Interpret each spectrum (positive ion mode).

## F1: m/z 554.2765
86.0966	80	C5H12N+
109.0650	46	C7H9O+
116.0708	21	C5H10NO2+
120.0810	52	C8H10N+
148.0041	83
151.0868	69
164.1072	26	C10H14NO+
181.0497	49	C9H9O4+
198.0914	27	C13H12NO+
207.0654	38	C11H11O4+
212.1284	34	C11H18NO3+
221.1287	29
228.1021	22	C14H14NO2+
230.1182	23
230.1388	19	C11H20NO4+
233.1651	32
264.1232	52	C14H18NO4+
264.1707	34
311.1758	100
339.1710	31
341.1871	32
359.1975	35
Assignment: Likely formula C26H45NO8S ([M+Na]+, ion C26H45NNaO8S+). Likely class: Steroids and steroid derivatives. A better scan would help confirm this. (p = 0.88). Eluted at 2.9 min.
Ranked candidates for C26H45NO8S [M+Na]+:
- CC(CC(O)C(=O)NCCS(=O)(=O)O)C1CC(O)C2C3C(O)CC4CC(O)CCC4(C)C3CCC12C: 4%
- CC(C(O)CC(=O)NCCS(=O)(=O)O)C1CCC2C3C(O)CC4CC(O)CCC4(C)C3CC(O)C12C (in silico): 4%
- CC(CC(O)C(=O)NCCS(=O)(=O)O)C1C(O)CC2C3C(O)CC4CC(O)CCC4(C)C3CCC21C (in silico): 3%
- not listed: 89%

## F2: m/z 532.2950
70.0655	13	C4H8N+
86.0966	17	C5H12N+
95.0855	10	C7H11+
112.0758	11	C6H10NO+
116.0708	40	C5H10NO2+
120.0809	36	C8H10N+
126.0221	100	C2H8NO3S+
130.0864	37	C6H12NO2+
145.1014	10	C11H13+
147.0443	11	C9H7O2+
159.1169	13	C12H15+
196.0278	10	C5H10NO5S+
208.0640	26	C7H14NO4S+
211.1484	11	C16H19+
225.1598	25
243.1705	24
253.1558	14
263.1394	36
271.1653	11
317.2269	10	C24H29+
335.2372	33	C24H31O+
353.2481	12	C24H33O2+
Assignment: Likely formula C26H45NO8S ([M+H]+, ion C26H46NO8S+). Likely class: Steroids and steroid derivatives. A better scan would help confirm this. (p = 0.88). Eluted at 2.9 min.
Ranked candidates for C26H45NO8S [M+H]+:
- CC(CCC(=O)NCCS(=O)(=O)O)C1CCC2(O)C3C(O)CC4CC(O)CC(O)C4(C)C3CCC12C: 4%
- CC(CCC(=O)NCCS(=O)(=O)O)C1CCC2C3C(O)C(O)C4CC(O)CCC4(C)C3CC(O)C12C (in silico): 3%
- CC(CCC(=O)NCCS(=O)(=O)O)C1C(O)CC2C3C(O)C(O)C4CC(O)CCC4(C)C3CCC21C (in silico): 3%
- not listed: 90%

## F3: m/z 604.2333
70.0655	7	C4H8N+
72.0812	6	C4H10N+
86.0966	12	C5H12N+
89.0599	7	C4H9O2+
116.0708	13	C5H10NO2+
120.0810	12	C8H10N+
126.0222	3
145.0288	18	C9H5O2+
177.0549	100	C10H9O3+
178.0579	10
200.0919	5	C9H14NO4+
248.1284	5	C14H18NO3+
263.1388	9	C14H19N2O3+
265.1550	35	C14H21N2O3+
266.1584	5
Assignment: Best ion formula, uncertain: C29H38N3O9S+. (p = 0.85). Eluted at 2.9 min.

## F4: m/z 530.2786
93.0700	5	C7H9+
95.0856	9	C7H11+
126.0222	100	C2H8NO3S+
145.1014	5	C11H13+
157.1014	5	C12H13+
159.1172	5	C12H15+
165.0913	13	C10H13O2+
207.0655	5	C11H11O4+
208.0641	27	C7H14NO4S+
209.1327	13	C16H17+
211.1483	5	C16H19+
227.1435	10	C16H19O+
235.1484	6	C18H19+
253.1593	6	C18H21O+
317.2268	6	C24H29+
333.2218	15	C24H29O+
335.2375	20	C24H31O+
351.2325	16	C24H31O2+
353.2483	6	C24H33O2+
369.2426	4	C24H33O3+
460.2529	6
478.2635	6
Assignment: Best ion formula, uncertain: C26H44NO8S+. Likely class: Steroids and steroid derivatives. (p = 0.63). Eluted at 3.0 min.

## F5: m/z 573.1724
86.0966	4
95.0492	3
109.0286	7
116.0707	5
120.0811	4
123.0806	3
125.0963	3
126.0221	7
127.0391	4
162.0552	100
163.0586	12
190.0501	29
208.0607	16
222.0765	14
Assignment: By mass alone: 116.0707 C5H10NO2+, 109.0286 C6H5O2+. No formula scored well. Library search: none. Eluted at 3.0 min.

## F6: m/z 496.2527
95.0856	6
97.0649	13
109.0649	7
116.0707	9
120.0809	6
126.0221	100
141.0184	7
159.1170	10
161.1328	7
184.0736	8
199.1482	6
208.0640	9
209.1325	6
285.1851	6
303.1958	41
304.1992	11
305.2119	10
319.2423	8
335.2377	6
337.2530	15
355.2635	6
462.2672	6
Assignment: Tentative formulas, best first: C29H38NO4S+ (score 0.69, explains 91%). The first would be C29H37NO4S as [M+H]+. If C29H38NO4S+: fragment formulas: 355.2635 C24H35O2+, 337.2530 C24H33O+, 335.2377 C24H31O+, 319.2423 C24H31+, 305.2119 C19H29O3+, 303.1958 C19H27O3+, 285.1851 C19H25O2+, 209.1325 C16H17+, 208.0640 C7H14NO4S+, 199.1482 C15H19+, 161.1328 C12H17+, 159.1170 C12H15+, 141.0184 C6H5O4+, 126.0221 C2H8NO3S+, 120.0809 C8H10N+, 116.0707 C5H10NO2+, 109.0649 C7H9O+, 97.0649 C6H9O+, 95.0856 C7H11+. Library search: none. Eluted at 3.1 min.

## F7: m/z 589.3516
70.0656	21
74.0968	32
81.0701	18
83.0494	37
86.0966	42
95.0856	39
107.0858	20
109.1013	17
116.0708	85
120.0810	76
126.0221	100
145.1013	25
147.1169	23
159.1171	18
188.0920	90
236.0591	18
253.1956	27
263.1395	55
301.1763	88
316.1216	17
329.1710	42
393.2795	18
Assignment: By mass alone: 159.1171 C12H15+, 147.1169 C11H15+, 145.1013 C11H13+, 120.0810 C8H10N+, 116.0708 C5H10NO2+, 109.1013 C8H13+, 107.0858 C8H11+, 95.0856 C7H11+, 86.0966 C5H12N+, 83.0494 C5H7O+, 81.0701 C6H9+, 74.0968 C4H12N+, 70.0656 C4H8N+. Often a marker: 120.0810 (phenylalanine immonium), 86.0966 (leucine or isoleucine immonium), 70.0656 (proline immonium); isomers are possible. No formula scored well. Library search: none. Eluted at 3.1 min.

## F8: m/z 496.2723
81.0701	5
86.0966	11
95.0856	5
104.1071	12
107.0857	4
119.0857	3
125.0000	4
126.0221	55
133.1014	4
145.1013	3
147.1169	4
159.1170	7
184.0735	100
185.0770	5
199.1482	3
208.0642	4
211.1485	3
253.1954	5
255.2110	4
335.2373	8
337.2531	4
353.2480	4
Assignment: Tentative formulas, best first: C26H42NO6S+ (score 0.58, explains 93%). If C26H42NO6S+: peaks explained: 353.2480 C24H33O2+, 335.2373 C24H31O+, 253.1954 C19H25+, 208.0642 C7H14NO4S+, 159.1170 C12H15+, 147.1169 C11H15+, 126.0221 C2H8NO3S+, 104.1071 C5H14NO+, 95.0856 C7H11+, 86.0966 C5H12N+, 81.0701 C6H9+. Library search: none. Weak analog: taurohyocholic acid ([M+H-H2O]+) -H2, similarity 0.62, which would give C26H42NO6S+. Eluted at 3.3 min.

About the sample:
Organism: Mus musculus
Acquired on: Q Exactive
Preparation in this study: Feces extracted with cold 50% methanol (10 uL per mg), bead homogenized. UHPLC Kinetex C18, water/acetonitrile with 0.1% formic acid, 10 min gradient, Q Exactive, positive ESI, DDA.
Study design: Pregnant mouse dams were given ampicillin or PBS either before delivery (antepartum) or after birth (postpartum). Fecal and serum samples from dams and infants were profiled by untargeted LC-MS/MS over time to see how maternal antibiotics change the metabolome.
Method: C18 positive mode DDA Q Exactive
Material: feces
Project: Maternal Infant Mouse Antibiotics
